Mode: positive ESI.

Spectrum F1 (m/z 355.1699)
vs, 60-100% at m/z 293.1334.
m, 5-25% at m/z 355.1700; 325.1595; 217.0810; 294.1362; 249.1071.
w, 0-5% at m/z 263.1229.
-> Best ion formula, uncertain: C12H24N6NaO5+. It comes off at 198 s.
Candidates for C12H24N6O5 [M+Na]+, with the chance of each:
  COCN(COC)c1nc(NCO)nc(N(COC)COC)n1: 20%
  COCNc1nc(N(CO)COC)nc(N(COC)COC)n1: 15%
  other: 65%
Peak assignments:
  355.1700 precursor
  325.1595 C11H22N6NaO4+ loss of CH2O
  293.1334 C10H18N6NaO3+ loss of C2H6O2
  263.1229 C9H16N6NaO2+ loss of C3H8O3
  249.1071 C8H14N6NaO2+ loss of C4H10O3

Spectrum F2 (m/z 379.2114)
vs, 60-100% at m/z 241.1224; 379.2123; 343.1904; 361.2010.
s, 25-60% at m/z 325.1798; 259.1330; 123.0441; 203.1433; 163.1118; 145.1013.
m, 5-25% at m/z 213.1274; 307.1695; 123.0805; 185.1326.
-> Mass differences fit H2O to 361.2010, 2 H2O to 343.1904, 3 H2O to 325.1798. By mass alone: 163.1118 C11H15O+, 145.1013 C11H13+, 123.0805 C8H11O+, 123.0441 C7H7O2+. It comes off at 204 s.

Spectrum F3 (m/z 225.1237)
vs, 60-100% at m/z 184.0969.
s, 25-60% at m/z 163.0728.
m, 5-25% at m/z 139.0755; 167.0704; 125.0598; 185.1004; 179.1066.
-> Best ion formula, uncertain: C11H17N2O3+. It comes off at 204 s.
Peak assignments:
  184.0969 C9H14NO3+ loss of C2H3N
  167.0704 C9H11O3+ loss of C2H6N2
  139.0755 C8H11O2+ loss of C3H6N2O
  125.0598 C7H9O2+ loss of C4H8N2O

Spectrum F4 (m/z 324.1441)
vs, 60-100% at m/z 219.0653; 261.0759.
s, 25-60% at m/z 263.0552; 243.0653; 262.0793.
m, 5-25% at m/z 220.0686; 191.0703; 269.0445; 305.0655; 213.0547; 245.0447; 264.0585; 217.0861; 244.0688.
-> Best ion formula, uncertain: C16H22NO6+. It comes off at 209 s.
Peak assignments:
  261.0759 C14H13O5+ loss of C2H9NO
  243.0653 C14H11O4+ loss of C2H11NO2
  219.0653 C12H11O4+ loss of C4H11NO2
  217.0861 C13H13O3+ loss of C3H9NO3
  213.0547 C13H9O3+ loss of C3H13NO3
  191.0703 C11H11O3+ loss of C5H11NO3

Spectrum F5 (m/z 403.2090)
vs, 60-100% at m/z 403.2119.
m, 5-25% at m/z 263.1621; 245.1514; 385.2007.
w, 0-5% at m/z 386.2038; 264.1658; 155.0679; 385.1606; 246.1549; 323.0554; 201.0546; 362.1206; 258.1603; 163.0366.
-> No confident match or formula. It comes off at 201 s.

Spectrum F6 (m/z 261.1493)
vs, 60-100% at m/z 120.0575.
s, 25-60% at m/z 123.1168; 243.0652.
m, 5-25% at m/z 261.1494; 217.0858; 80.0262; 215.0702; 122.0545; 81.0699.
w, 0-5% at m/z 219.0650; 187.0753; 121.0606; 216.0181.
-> Best ion formula, uncertain: C16H21O3+. This scan alone may not settle the call. It comes off at 195 s.
Peak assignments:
  261.1494 precursor
  217.0858 C13H13O3+ loss of C3H8
  187.0753 C12H11O2+ loss of C4H10O
  123.1168 C9H15+ loss of C7H6O3
  120.0575 C8H8O+•
  81.0699 C6H9+ loss of C10H12O3
  80.0262 C5H4O+•

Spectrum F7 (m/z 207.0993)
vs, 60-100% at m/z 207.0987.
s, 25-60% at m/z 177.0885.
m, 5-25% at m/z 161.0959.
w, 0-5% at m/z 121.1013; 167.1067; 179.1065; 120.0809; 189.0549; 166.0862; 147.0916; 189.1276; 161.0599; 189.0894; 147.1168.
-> Mass differences fit H2O to 189.0894, CH2O to 177.0885. By mass alone: 147.0916 C9H11N2+, 121.1013 C9H13+. Candidate ion formulas, none certain: C10H16NaO3+ 0.08. It comes off at 197 s.

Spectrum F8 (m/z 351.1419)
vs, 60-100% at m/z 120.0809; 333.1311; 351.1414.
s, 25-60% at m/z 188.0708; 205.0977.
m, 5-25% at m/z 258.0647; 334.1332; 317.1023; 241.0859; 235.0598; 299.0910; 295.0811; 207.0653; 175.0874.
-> Probably not a sample metabolite as such: calcium adduct ion, CaC16H27N2O2S+. It comes off at 196 s.

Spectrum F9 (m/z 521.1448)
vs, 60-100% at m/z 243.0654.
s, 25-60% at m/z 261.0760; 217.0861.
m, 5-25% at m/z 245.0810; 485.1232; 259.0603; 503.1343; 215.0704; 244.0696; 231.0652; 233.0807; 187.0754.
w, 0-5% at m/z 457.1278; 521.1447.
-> Best ion formula, uncertain: C28H25O10+. It comes off at 208 s.
Peak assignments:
  521.1447 precursor
  503.1343 C28H23O9+ loss of H2O
  485.1232 C28H21O8+ loss of 2 H2O
  457.1278 C27H21O7+ loss of CH2O2 + H2O
  261.0760 C14H13O5+
  259.0603 C14H11O5+
  245.0810 C14H13O4+
  243.0654 C14H11O4+
  233.0807 C13H13O4+
  231.0652 C13H11O4+
  217.0861 C13H13O3+
  215.0704 C13H11O3+
  187.0754 C12H11O2+

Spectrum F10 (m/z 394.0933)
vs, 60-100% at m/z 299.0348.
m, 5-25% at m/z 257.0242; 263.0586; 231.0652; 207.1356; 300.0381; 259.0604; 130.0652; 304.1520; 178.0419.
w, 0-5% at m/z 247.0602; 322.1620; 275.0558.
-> Likely formula C15H18Cl2N2O5 ([M+NH4]+, ion C15H22Cl2N3O5+). It comes off at 196 s.
Candidates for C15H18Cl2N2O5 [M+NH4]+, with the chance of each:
  CC(=O)Nc1ccc(C(O)C(COC(C)=O)NC(=O)C(Cl)Cl)cc1 (in silico): 20%
  other: 80%
Peak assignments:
  299.0348 C13H13Cl2N2O2+ loss of C2H9NO3
  275.0558 C8H17Cl2N2O4+ loss of C7H5NO
  263.0586 C13H12ClN2O2+ loss of C2H10ClNO3
  259.0604 C8H17Cl2N2O3+ loss of C7H5NO2
  257.0242 C11H11Cl2N2O+ loss of C4H11NO4
  231.0652 C10H14ClNO3+•
  178.0419 C10H9ClN+
  130.0652 C9H8N+

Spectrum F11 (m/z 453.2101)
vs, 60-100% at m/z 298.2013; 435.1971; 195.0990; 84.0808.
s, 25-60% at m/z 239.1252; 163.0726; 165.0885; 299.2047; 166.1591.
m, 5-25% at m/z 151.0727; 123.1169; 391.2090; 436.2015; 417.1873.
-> By mass alone: 166.1591 C11H20N+, 123.1169 C9H15+, 84.0808 C5H10N+. It comes off at 200 s.

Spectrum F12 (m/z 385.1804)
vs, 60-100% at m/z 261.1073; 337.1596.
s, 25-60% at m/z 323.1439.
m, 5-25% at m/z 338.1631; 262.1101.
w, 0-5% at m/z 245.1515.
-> Best ion formula, uncertain: C13H26N6NaO6+. It comes off at 203 s.
Candidates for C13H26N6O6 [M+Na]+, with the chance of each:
  COCN(COC)c1nc(N(CO)CO)nc(N(COC)COC)n1: 32%
  COCN(CO)c1nc(N(CO)COC)nc(N(COC)COC)n1: 12%
  other: 56%
Peak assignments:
  337.1596 C12H22N6NaO4+ loss of CH4O2
  323.1439 C11H20N6NaO4+ loss of C2H6O2
  245.1515 C12H17N6+ loss of CH9NaO6

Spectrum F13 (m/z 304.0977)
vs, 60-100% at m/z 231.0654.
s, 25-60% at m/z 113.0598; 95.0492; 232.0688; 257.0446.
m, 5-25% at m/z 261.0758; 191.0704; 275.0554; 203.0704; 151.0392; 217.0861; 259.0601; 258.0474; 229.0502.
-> By mass alone: 113.0598 C6H9O2+, 95.0492 C6H7O+. It comes off at 206 s.

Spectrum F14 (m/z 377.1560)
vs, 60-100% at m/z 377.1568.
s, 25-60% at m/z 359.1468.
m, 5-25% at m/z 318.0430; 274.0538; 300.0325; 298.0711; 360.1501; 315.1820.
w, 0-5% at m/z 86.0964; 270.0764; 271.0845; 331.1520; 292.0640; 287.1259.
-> Likely formula C18H26O7 ([M+Na]+, ion C18H26NaO7+). It comes off at 200 s.

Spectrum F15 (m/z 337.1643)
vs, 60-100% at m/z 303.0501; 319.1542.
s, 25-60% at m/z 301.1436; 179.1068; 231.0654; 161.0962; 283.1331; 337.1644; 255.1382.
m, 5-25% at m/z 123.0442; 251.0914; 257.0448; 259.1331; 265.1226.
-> Likely formula C18H24O6 ([M+H]+, ion C18H25O6+). It comes off at 209 s.
Peak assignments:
  337.1644 precursor
  319.1542 C18H23O5+ loss of H2O
  301.1436 C18H21O4+ loss of 2 H2O
  283.1331 C18H19O3+ loss of 3 H2O
  265.1226 C18H17O2+ loss of H8O4
  259.1331 C16H19O3+ loss of C2H6O3
  255.1382 C17H19O2+ loss of CH6O4
  251.0914 C13H15O5+ loss of C5H10O
  179.1068 C11H15O2+ loss of C7H10O4
  161.0962 C11H13O+ loss of C7H12O5
  123.0442 C7H7O2+

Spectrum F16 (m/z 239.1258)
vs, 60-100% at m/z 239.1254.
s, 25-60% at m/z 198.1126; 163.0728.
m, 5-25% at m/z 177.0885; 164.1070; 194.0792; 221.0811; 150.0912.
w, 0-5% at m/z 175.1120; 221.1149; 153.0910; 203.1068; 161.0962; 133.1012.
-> By mass alone: 164.1070 C10H14NO+. It comes off at 202 s.

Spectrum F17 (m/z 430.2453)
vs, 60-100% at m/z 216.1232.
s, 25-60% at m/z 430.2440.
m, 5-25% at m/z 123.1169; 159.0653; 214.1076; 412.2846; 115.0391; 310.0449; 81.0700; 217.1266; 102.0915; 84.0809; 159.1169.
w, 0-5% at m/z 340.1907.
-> Likely COC(=O)CCC(=O)OCCN1C(C)(C)CC(OC(=O)CCC(=O)OC)CC1(C)C (C21H35NO8, [M+H]+). It comes off at 207 s.
Candidates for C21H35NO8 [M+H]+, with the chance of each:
  COC(=O)CCC(=O)OCCN1C(C)(C)CC(OC(=O)CCC(=O)OC)CC1(C)C: 75%
  other: 25%
Peak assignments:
  430.2440 precursor
  340.1907 C21H26NO3+ loss of H10O5
  216.1232 C10H18NO4+
  214.1076 C10H16NO4+
  159.1169 C12H15+
  159.0653 C7H11O4+ from *CCOC(=O)CCC(=O)OC
  123.1169 C9H15+
  115.0391 C5H7O3+ from *C(=O)CCC(=O)OC
  102.0915 C5H12NO+
  84.0809 C5H10N+ tetrahydropyridinium (piperidine type)
  81.0700 C6H9+

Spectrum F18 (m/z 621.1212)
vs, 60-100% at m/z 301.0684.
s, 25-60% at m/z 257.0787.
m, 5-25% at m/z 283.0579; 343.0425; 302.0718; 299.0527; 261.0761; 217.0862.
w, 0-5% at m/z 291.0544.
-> Best ion formula, uncertain: C29H26NaO14+. This ion alone may not settle the call. It comes off at 209 s.
Peak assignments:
  343.0425 C15H12NaO8+
  301.0684 C14H14NaO6+
  299.0527 C14H12NaO6+
  283.0579 C14H12NaO5+
  261.0761 C14H13O5+
  257.0787 C13H14NaO4+
  217.0862 C13H13O3+

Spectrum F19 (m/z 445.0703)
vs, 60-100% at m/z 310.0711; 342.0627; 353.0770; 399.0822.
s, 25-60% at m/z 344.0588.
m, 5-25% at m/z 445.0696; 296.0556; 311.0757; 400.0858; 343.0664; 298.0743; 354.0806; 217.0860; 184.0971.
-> Candidate ion formulas, none certain: C20H17N2O8S+ 0.81. The first would be C20H16N2O8S as [M+H]+. Assuming C20H17N2O8S+: fragment formulas: 399.0822 C19H15N2O8+, 353.0770 C18H13N2O6+, 344.0588 C17H14NO5S+, 310.0711 C17H12NO5+, 296.0556 C16H10NO5+, 217.0860 C13H13O3+. It comes off at 206 s.

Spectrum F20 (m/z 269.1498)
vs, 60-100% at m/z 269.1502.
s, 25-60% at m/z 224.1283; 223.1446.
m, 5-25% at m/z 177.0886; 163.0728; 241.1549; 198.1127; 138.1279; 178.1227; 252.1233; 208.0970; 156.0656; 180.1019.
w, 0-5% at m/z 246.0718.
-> Best ion formula, uncertain: C13H21N2O4+. This scan alone may not settle the call. It comes off at 201 s.
Peak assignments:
  269.1502 precursor
  252.1233 C13H18NO4+ loss of NH3
  241.1549 C12H21N2O3+ loss of CO
  224.1283 C12H18NO3+ loss of CH3NO
  223.1446 C12H19N2O2+ loss of CH2O2
  208.0970 C11H14NO3+ loss of C2H7NO
  198.1127 C10H16NO3+ loss of C3H5NO
  180.1019 C10H14NO2+ loss of C3H7NO2
  178.1227 C11H16NO+ loss of C2H5NO3
  156.0656 C7H10NO3+ loss of C6H11NO
  138.1279 C9H16N+ loss of C4H5NO4

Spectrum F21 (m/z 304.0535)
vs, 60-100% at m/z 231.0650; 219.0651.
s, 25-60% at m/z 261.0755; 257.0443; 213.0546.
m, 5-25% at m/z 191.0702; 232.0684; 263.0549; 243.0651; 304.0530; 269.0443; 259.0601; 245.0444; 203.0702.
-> Best ion formula, uncertain: C15H11O7+. The selected precursor is its M+1 isotope peak. It comes off at 209 s.

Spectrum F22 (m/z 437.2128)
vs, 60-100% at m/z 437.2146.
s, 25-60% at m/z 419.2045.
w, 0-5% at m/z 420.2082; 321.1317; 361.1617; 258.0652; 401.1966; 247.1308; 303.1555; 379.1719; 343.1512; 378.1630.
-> Likely formula C21H34O8 ([M+Na]+, ion C21H34NaO8+). It comes off at 201 s.
Peak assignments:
  437.2146 precursor
  419.2045 C21H32NaO7+ loss of H2O
  379.1719 C18H28NaO7+ loss of C3H6O
  361.1617 C18H26NaO6+ loss of C3H8O2
  321.1317 C15H22NaO6+ loss of C6H12O2
  247.1308 C13H20NaO3+ loss of C8H14O5

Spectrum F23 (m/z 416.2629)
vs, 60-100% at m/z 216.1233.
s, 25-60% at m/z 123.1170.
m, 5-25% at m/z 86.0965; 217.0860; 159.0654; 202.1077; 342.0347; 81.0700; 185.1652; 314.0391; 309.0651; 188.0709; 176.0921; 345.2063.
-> Best ion formula, uncertain: C21H38NO7+. This scan alone may not settle the call. It comes off at 208 s.
Peak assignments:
  345.2063 C21H29O4+ loss of H9NO3
  217.0860 C13H13O3+ loss of C8H25NO4
  216.1233 C10H18NO4+
  202.1077 C9H16NO4+
  188.0709 C11H10NO2+
  176.0921 C7H14NO4+
  159.0654 C7H11O4+
  123.1170 C9H15+
  81.0700 C6H9+

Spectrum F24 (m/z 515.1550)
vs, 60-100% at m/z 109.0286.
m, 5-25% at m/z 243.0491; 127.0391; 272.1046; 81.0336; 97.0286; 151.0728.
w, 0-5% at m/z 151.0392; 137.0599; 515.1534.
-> By mass alone: 127.0391 C6H7O3+, 109.0286 C6H5O2+, 97.0286 C5H5O2+, 81.0336 C5H5O+. It comes off at 202 s.

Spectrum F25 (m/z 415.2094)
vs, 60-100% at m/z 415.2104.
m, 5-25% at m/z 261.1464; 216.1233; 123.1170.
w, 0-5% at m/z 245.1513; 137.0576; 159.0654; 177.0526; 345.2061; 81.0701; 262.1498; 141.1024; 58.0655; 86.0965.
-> Best ion formula, uncertain: C22H32NaO6+. This scan alone may not settle the call. It comes off at 205 s.
Peak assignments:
  415.2104 precursor
  345.2061 C21H29O4+ loss of CH3NaO2
  261.1464 C14H22NaO3+ loss of C8H10O3
  245.1513 C14H22NaO2+ loss of C8H10O4
  177.0526 C8H10NaO3+
  159.0654 C7H11O4+
  137.0576 C6H10NaO2+
  123.1170 C9H15+
  81.0701 C6H9+

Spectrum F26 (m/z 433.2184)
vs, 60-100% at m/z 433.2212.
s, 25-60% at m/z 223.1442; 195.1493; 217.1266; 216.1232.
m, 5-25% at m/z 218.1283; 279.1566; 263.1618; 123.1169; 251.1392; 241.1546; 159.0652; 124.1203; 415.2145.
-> By mass alone: 159.0652 C7H11O4+, 123.1169 C9H15+. Candidate ion formulas, none certain: C20H37N2O4S2+ 0.08. It comes off at 200 s.

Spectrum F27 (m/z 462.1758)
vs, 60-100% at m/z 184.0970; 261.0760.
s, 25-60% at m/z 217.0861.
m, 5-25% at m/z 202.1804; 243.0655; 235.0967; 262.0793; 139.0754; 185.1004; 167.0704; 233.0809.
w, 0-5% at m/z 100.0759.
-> Likely formula C23H27NO9 ([M+H]+, ion C23H28NO9+). It comes off at 209 s.
Peak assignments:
  261.0760 C14H13O5+
  243.0655 C14H11O4+
  235.0967 C13H15O4+
  233.0809 C13H13O4+
  217.0861 C13H13O3+
  184.0970 C9H14NO3+
  167.0704 C9H11O3+
  139.0754 C8H11O2+
  100.0759 C5H10NO+

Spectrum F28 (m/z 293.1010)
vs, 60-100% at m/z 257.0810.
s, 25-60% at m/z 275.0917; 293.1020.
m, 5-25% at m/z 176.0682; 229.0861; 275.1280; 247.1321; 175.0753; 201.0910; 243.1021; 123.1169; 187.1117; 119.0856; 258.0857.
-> Likely Altenuene, COc1cc(O)c2c(c1)C1=CC(O)C(O)CC1(C)OC2=O (C15H16O6, [M+H]+). It comes off at 201 s.
Candidates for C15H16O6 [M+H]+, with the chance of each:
  Altenuene, COc1cc(O)c2c(c1)C1=CC(O)C(O)CC1(C)OC2=O: 71%
  other: 29%
Peak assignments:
  293.1020 precursor
  275.0917 C15H15O5+ loss of H2O
  257.0810 C15H13O4+ loss of 2 H2O
  229.0861 C14H13O3+ loss of CH2O2 + H2O
  201.0910 C13H13O2+ loss of C2H4O4
  187.1117 C13H15O+ loss of C2H2O5
  175.0753 C11H11O2+ loss of C4H6O4
  119.0856 C9H11+ loss of C6H6O6

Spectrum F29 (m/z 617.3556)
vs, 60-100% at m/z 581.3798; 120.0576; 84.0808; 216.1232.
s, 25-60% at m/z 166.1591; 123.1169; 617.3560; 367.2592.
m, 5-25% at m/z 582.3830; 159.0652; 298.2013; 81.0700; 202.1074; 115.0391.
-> Mass differences fit HCl to 581.3798. By mass alone: 166.1591 C11H20N+, 159.0652 C7H11O4+, 123.1169 C9H15+, 115.0391 C5H7O3+, 84.0808 C5H10N+, 81.0700 C6H9+. It comes off at 203 s.

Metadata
Sample origin: Alternaria
Mass spectrometer: Q Exactive
Extract: ethyl acetate
Time: 3 weeks
Method: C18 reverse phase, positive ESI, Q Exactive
Material: fungal culture extract
Dataset: Chemical and Genetic Fungal Diversity
